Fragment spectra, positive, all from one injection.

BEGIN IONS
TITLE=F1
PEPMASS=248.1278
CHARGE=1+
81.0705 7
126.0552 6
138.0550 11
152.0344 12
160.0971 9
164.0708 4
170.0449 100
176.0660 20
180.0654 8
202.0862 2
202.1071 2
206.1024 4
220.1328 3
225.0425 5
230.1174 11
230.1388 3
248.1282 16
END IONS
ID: Composition C14H18NO3+; not identified further. Much of the strong signal is not assigned to this ion. It comes off at 12.4 min.

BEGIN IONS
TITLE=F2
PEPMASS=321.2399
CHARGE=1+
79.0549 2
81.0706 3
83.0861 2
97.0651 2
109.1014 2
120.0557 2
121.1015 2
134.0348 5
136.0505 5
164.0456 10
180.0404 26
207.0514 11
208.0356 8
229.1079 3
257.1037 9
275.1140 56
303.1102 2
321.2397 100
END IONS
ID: Tentative composition C18H34NaO3+. This ion alone may not settle the call. It comes off at 12.4 min.

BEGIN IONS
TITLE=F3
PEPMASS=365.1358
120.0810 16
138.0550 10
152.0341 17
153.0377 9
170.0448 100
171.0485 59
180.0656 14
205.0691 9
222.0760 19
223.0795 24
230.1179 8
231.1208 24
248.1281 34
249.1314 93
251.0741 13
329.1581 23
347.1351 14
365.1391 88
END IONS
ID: Low-mass fragments fit 152.0341 C7H6NO3+, 138.0550 C7H8NO2+, 120.0810 C8H10N+. Commonly read as 120.0810 (phenylalanine immonium), though other structures fit. It comes off at 12.4 min.

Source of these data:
Organism: Streptomyces cattleya
Instrument: Q Exactive
Study design: Streptomyces species, including clavulanic acid producers, were grown on solid media and extracted with methanol (M) or PBS. Extracts were compared by untargeted LC-MS/MS to link metabolites to biosynthetic gene clusters. Runs include overexpression and knockout strains versus wild type, several media, environmental samples, media controls and blanks.
Sample metadata: extract: PBS; medium: R5A; genotype: wild type
Project: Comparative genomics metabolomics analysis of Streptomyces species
